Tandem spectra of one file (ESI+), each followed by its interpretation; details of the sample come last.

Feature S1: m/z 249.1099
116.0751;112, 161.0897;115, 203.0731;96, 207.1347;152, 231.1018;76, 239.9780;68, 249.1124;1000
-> Composition C14H17O4+; not identified further. A better scan would help confirm this. tR 2.9 min.

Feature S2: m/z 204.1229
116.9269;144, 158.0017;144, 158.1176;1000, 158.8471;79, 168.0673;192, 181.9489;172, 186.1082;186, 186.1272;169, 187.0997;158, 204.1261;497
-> Composition C9H18NO4+; not identified further. tR 2.8 min.

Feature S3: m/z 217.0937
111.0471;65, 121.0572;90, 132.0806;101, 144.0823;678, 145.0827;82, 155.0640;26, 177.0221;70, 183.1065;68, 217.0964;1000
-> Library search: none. No confident formula. Losses from the precursor: H2S to 183.1065. Small ions: 132.0806 C9H10N+. tR 2.2 min.

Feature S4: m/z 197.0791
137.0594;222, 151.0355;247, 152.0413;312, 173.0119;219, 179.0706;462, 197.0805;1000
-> Composition C10H13O4+; not identified further. A better scan would help confirm this. tR 2.5 min.

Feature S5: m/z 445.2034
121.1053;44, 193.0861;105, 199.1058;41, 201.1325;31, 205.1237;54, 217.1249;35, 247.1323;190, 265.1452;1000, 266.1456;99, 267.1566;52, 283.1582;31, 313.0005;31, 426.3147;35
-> C21H33O10+; most likely C21H32O10 as [M+H]+. No structure assigned. A better scan would help confirm this. tR 2.7 min.
Possible structures for C21H32O10 [M+H]+ (probability): dihydrophaseic acid 4-O-glucoside, CC(C=CC1(O)C2(C)COC1(C)CC(OC1OC(CO)C(O)C(O)C1O)C2)=CC(=O)O: 12%; something else: 88%

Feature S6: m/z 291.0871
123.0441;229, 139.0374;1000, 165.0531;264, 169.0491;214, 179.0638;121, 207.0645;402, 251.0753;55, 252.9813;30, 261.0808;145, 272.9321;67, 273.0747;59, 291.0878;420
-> Composition C15H15O6+; not identified further. A better scan would help confirm this. tR 2.3 min.

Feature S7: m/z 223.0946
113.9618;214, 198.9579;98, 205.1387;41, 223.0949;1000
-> Tentative composition C12H15O4+. A better scan would help confirm this. tR 2.2 min.

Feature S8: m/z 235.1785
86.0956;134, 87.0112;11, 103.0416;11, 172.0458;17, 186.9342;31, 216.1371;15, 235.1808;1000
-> C14H23N2O+; most likely C14H22N2O as [M+H]+. No structure assigned. A better scan would help confirm this. tR 2.5 min.

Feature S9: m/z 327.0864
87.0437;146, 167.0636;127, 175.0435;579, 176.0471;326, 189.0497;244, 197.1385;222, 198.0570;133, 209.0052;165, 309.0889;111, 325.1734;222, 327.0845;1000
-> Tentative composition C18H15O6+. A better scan would help confirm this. tR 2.8 min.

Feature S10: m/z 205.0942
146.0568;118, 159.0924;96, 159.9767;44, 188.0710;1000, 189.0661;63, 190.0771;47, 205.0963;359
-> Tentative composition C9H14N2NaO2+. Another ion of the same compound would help confirm this. tR 1.8 min.

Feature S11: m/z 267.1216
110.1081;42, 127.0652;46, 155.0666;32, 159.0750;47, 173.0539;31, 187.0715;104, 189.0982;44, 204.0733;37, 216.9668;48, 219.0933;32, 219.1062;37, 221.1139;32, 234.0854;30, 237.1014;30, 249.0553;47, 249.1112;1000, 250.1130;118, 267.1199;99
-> Tentative composition C14H19O5+. A better scan would help confirm this. tR 2.9 min.

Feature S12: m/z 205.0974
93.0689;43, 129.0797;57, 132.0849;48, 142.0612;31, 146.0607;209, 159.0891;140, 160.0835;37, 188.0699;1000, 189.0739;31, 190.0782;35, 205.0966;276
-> Likely Tryptophan, NC(Cc1c[nH]c2ccccc12)C(=O)O (C11H12N2O2, [M+H]+). tR 1.7 min.
Possible structures for C11H12N2O2 [M+H]+ (probability): Tryptophan, NC(Cc1c[nH]c2ccccc12)C(=O)O: 81%; something else: 19%

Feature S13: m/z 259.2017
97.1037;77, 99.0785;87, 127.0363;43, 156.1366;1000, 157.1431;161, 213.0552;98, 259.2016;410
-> Tentative composition C13H27N2O3+. A better scan would help confirm this. Much of the strong signal is not assigned to this ion. tR 2.3 min.

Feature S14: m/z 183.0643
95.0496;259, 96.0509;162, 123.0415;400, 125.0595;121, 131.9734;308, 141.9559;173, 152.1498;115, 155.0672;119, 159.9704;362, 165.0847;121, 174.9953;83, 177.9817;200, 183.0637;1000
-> Peaks explained: 125.0595 C7H9O2+, 95.0496 C6H7O+. C9H11O4+; most likely C9H10O4 as [M+H]+. No structure assigned. Much of the strong signal is not assigned to this ion. tR 2.8 min.

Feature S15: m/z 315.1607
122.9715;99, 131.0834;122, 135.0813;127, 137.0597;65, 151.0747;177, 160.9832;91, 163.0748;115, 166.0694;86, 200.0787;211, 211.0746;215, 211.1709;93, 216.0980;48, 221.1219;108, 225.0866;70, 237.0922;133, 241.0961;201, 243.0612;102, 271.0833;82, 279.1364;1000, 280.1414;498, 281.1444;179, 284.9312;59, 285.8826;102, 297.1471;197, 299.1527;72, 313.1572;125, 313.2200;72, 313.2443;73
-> C19H23O4+; most likely C19H22O4 as [M+H]+. No structure assigned. A better scan would help confirm this. tR 2.9 min.

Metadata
Organism: Homo sapiens
Acquired on: maXis
Preparation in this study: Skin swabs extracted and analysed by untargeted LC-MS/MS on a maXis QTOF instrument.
Clinical group: healthy
Material: skin swab
Dataset: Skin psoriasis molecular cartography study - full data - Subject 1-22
Keywords: Skin, Psoriasis
MassIVE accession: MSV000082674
